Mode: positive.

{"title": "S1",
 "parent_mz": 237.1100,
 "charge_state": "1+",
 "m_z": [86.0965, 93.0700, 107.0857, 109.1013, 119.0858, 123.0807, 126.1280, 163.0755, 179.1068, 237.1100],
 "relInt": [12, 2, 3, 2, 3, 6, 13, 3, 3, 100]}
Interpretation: Small ions: 123.0807 C8H11O+, 109.1013 C8H13+, 107.0857 C8H11+, 93.0700 C7H9+, 86.0965 C5H12N+. Often a marker: 86.0965 (leucine or isoleucine immonium); isomers are possible. Formula: undetermined. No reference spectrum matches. tR 3.3 min.

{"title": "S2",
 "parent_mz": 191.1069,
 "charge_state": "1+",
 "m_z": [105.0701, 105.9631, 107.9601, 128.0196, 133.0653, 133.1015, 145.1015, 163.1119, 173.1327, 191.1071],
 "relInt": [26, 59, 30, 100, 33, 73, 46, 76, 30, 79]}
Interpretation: Ion formula C12H15O2+; adduct and structure open. tR 3.3 min.
Peak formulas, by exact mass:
  105.0701: C8H9+ loss of C4H6O2
  133.0653: C9H9O+ loss of C3H6O
  133.1015: C10H13+ loss of C2H2O2
  145.1015: C11H13+ loss of CH2O2
  163.1119: C11H15O+ loss of CO
  191.1071: C12H15O2+ (precursor)

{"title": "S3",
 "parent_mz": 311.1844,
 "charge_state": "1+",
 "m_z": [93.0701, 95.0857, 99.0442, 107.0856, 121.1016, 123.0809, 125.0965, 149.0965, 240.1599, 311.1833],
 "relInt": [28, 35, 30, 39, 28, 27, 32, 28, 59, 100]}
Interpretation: Small ions: 149.0965 C10H13O+, 125.0965 C8H13O+, 123.0809 C8H11O+, 121.1016 C9H13+, 107.0856 C8H11+, 99.0442 C5H7O2+, 95.0857 C7H11+, 93.0701 C7H9+. Formula: undetermined. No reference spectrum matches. tR 3.3 min.

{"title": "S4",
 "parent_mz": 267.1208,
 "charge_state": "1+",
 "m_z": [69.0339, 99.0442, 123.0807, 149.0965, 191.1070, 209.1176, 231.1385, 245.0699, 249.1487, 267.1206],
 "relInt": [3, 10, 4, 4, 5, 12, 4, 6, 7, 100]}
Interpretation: Ion C12H20NaO5+, likely [M+Na]+ of C12H20O5; structure open. tR 3.1 min.
Peak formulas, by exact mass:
  69.0339: C4H5O+
  99.0442: C5H7O2+
  123.0807: C8H11O+
  149.0965: C10H13O+
  191.1070: C12H15O2+ loss of H5NaO3
  209.1176: C12H17O3+ loss of H3NaO2
  267.1206: C12H20NaO5+ (precursor)

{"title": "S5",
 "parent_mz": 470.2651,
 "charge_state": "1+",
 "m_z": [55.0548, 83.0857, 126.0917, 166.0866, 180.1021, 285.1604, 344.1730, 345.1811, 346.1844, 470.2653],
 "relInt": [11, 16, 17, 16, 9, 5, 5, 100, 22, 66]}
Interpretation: Best ion formula, uncertain: C26H36N3O5+. Possibly formed in the source. tR 3.3 min.
Peak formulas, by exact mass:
  55.0548: C4H7+
  83.0857: C6H11+
  126.0917: C7H12NO+
  166.0866: C9H12NO2+
  180.1021: C10H14NO2+
  285.1604: C17H21N2O2+
  345.1811: C19H25N2O4+
  470.2653: C26H36N3O5+ (precursor)

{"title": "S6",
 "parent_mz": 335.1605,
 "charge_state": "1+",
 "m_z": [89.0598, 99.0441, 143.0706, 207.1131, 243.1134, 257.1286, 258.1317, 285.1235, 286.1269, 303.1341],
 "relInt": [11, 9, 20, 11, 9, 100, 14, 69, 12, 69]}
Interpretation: Ion C17H23N2O5+, likely [M+H]+ of C17H22N2O5; structure open. tR 3.3 min.
Peak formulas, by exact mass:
  99.0441: C5H7O2+
  143.0706: C7H11O3+
  207.1131: C11H15N2O2+
  243.1134: C14H15N2O2+ loss of C3H8O3
  257.1286: C15H17N2O2+ loss of C2H6O3
  285.1235: C16H17N2O3+ loss of CH6O2
  303.1341: C16H19N2O4+ loss of CH4O

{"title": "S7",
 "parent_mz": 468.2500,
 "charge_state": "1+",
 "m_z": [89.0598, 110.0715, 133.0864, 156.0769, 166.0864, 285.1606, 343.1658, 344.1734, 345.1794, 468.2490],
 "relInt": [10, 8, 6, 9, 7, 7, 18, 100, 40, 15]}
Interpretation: Best ion formula, uncertain: C26H34N3O5+. This scan alone may not settle the call. tR 3.2 min.
Peak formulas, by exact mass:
  110.0715: C5H8N3+
  156.0769: C6H10N3O2+
  166.0864: C9H12NO2+
  285.1606: C17H21N2O2+
  343.1658: C19H23N2O4+
  344.1734: C19H24N2O4+•
  468.2490: C26H34N3O5+ (precursor)

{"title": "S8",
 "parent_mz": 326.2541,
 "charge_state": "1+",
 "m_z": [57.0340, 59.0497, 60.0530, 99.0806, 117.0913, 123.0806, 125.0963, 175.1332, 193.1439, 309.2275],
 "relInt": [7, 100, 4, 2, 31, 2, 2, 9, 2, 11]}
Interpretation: [M+NH4]+ of C15H32O6; best candidate, uncertain: PPG (5), CC(O)COC(C)COC(C)COC(C)COC(C)CO. Likely class: Organooxygen compounds. tR 3.1 min.
Peak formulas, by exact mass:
  57.0340: C3H5O+
  59.0497: C3H7O+
  117.0913: C6H13O2+
  175.1332: C9H19O3+
  309.2275: C15H33O6+ loss of NH3
Possible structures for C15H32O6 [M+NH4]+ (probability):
  PPG (5), CC(O)COC(C)COC(C)COC(C)COC(C)CO (0.70)
  OCCCOCCCOCCCOCCCOCCCO (0.09)
  CC(O)COCC(C)OC(C)COCC(C)OC(C)CO (0.03)
  not listed (0.18)

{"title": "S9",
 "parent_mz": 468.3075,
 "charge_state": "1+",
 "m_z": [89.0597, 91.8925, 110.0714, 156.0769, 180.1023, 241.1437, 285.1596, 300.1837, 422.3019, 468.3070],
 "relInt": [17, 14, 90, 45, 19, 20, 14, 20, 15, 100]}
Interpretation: Best ion formula, uncertain: C24H42N3O6+. tR 3.4 min.
Peak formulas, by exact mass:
  110.0714: C5H8N3+
  156.0769: C6H10N3O2+
  180.1023: C10H14NO2+
  241.1437: C13H21O4+
  422.3019: C23H40N3O4+ loss of CH2O2
  468.3070: C24H42N3O6+ (precursor)
Possible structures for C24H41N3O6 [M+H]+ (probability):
  CCCCCCCCC1OOC(CCCCCCCC(=O)NC(Cc2cnc[nH]2)C(=O)O)O1 (in silico) (0.11)
  not listed (0.89)

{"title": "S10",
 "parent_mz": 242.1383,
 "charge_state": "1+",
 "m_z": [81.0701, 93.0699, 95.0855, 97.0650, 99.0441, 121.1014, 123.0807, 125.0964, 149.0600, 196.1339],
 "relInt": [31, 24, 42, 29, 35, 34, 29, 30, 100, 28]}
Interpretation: Best ion formula, uncertain: C12H20NO4+. tR 3.2 min.
Peak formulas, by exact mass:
  81.0701: C6H9+
  93.0699: C7H9+
  95.0855: C7H11+
  97.0650: C6H9O+
  99.0441: C5H7O2+
  121.1014: C9H13+
  123.0807: C8H11O+
  125.0964: C8H13O+
  149.0600: C9H9O2+ loss of C3H11NO2
  196.1339: C11H18NO2+ loss of CH2O2

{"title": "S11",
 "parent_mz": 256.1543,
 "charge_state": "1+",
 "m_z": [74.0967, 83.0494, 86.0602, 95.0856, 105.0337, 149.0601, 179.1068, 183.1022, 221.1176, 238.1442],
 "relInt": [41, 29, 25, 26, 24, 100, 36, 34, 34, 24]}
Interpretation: Ion formula C13H22NO4+; adduct and structure open. tR 3.2 min.
Peak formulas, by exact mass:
  83.0494: C5H7O+
  95.0856: C7H11+
  105.0337: C7H5O+
  179.1068: C11H15O2+ loss of C2H7NO2
  183.1022: C10H15O3+ loss of C3H7NO
  221.1176: C13H17O3+ loss of H2O + NH3
  238.1442: C13H20NO3+ loss of H2O

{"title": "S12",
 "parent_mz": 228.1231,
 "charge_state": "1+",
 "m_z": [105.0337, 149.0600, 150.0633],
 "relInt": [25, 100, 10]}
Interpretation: Likely 2-(2-Hydroxyethoxy)ethyl benzoate, O=C(OCCOCCO)c1ccccc1 (C11H14O4, [M+NH4]+). Likely class: Benzene and substituted derivatives. tR 3.3 min.
Peak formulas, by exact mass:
  105.0337: C7H5O+ benzoyl
  149.0600: C9H9O2+ loss of C2H9NO2
Possible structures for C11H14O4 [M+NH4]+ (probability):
  2-(2-Hydroxyethoxy)ethyl benzoate, O=C(OCCOCCO)c1ccccc1 (0.82)
  not listed (0.18)

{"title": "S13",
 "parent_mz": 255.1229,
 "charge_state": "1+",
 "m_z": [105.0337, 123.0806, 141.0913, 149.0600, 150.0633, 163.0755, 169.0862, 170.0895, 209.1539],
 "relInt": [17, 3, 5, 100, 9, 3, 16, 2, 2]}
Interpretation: [M+H]+ of C13H18O5; best candidate, uncertain: 2-[2-(2-hydroxyethoxy)ethoxy]ethyl benzoate, O=C(OCCOCCOCCO)c1ccccc1. Likely class: Benzene and substituted derivatives. tR 3.3 min.
Peak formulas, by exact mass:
  105.0337: C7H5O+
  141.0913: C8H13O2+
  149.0600: C9H9O2+
  169.0862: C9H13O3+ loss of C4H6O2
Possible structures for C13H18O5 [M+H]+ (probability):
  2-[2-(2-hydroxyethoxy)ethoxy]ethyl benzoate, O=C(OCCOCCOCCO)c1ccccc1 (0.61)
  not listed (0.39)

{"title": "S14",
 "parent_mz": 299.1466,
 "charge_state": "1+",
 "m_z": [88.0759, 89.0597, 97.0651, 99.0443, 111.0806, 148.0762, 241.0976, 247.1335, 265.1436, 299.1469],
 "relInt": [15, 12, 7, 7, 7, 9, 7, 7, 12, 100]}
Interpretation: Small ions: 111.0806 C7H11O+, 99.0443 C5H7O2+, 97.0651 C6H9O+, 89.0597 C4H9O2+, 88.0759 C4H10NO+. Often a marker: 89.0597 (polyethylene glycol unit); isomers are possible. Formula: undetermined. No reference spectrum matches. tR 3.3 min.

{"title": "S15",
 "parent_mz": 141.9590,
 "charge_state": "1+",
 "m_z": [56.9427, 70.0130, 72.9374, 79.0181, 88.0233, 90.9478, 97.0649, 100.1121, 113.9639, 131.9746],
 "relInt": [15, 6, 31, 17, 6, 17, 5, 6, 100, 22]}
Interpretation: Reads as inorganic or metal-containing ion. tR 3.3 min.

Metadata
Source: Homo sapiens
Mass spectrometer: Q Exactive
Study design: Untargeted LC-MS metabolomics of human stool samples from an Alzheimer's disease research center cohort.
Material: stool
Title: U19 Stanford ADRC Samples
Tags: metabolomics, stool samples
Repository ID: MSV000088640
